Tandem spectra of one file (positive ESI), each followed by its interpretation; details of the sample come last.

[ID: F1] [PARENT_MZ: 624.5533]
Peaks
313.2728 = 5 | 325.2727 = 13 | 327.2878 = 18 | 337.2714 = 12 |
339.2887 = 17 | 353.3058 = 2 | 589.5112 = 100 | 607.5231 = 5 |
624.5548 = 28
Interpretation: Ion formula C38H74NO5+; adduct and structure open. Elutes at 7.9 min.

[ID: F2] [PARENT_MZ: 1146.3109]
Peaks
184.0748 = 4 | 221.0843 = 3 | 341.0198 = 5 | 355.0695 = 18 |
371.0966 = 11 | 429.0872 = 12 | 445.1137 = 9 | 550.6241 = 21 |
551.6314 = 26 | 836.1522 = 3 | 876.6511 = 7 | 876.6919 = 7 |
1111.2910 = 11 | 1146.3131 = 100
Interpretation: Reads as siloxane background ion. A better scan would help confirm this. Elutes at 8.1 min.

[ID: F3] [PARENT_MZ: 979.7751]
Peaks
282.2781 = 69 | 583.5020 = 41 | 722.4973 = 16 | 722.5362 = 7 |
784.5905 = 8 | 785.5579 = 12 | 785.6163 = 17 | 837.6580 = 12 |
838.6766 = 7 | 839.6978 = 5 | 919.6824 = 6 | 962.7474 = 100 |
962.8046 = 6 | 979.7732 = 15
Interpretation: Ion formula probably C57H108N2O8P+. Likely class: Glycerophospholipids. Elutes at 8.3 min.
Assigned peaks: 839.6978 C49H96N2O6P+; 837.6580 C49H92NO7P+•; 785.6163 C44H86N2O7P+; 784.5905 C44H83NO8P+; 722.4973 C40H71N2O7P+•; 282.2781 C18H36NO+

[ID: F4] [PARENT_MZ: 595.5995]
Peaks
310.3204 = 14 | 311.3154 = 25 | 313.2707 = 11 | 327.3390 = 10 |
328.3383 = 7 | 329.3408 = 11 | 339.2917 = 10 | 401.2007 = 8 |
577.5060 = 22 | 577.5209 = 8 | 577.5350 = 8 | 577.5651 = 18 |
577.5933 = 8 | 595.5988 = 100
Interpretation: Ion formula probably C38H77N2O2+. What was isolated is the M+2 isotope of that ion. Elutes at 8.3 min.

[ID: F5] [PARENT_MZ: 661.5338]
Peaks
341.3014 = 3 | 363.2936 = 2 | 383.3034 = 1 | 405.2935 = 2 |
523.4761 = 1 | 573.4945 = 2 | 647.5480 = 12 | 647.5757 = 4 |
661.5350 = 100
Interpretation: Ion formula C39H74NaO6+; adduct and structure open. This ion alone may not settle the call. Elutes at 8.8 min.

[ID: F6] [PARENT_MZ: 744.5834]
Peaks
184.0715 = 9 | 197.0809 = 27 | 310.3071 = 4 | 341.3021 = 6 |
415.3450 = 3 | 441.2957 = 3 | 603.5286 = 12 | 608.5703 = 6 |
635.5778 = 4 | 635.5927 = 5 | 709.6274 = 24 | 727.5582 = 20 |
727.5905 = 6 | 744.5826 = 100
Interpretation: No confident formula. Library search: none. Elutes at 8.9 min.

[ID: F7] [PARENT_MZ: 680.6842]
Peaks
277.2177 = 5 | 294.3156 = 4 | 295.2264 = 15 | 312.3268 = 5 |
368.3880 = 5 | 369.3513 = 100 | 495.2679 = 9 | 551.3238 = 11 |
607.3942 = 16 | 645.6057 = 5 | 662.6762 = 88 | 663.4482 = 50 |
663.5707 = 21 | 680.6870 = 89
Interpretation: Ion formula C44H90NO3+; adduct and structure open. Elutes at 9.4 min.

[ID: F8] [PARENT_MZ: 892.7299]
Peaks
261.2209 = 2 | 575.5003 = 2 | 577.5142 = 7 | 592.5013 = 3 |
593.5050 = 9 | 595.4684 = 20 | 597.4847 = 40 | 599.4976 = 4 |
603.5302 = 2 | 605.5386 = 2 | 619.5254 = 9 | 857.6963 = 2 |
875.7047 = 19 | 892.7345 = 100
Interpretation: Ion formula C57H98NO6+; adduct and structure open. Elutes at 9.7 min.

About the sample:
Organism: Homo sapiens
Study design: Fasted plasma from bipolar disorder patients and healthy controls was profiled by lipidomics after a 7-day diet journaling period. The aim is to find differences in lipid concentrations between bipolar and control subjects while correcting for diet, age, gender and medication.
Sample metadata: material: fasted plasma; method: positive mode QTOF; clinical group: healthy control
Title: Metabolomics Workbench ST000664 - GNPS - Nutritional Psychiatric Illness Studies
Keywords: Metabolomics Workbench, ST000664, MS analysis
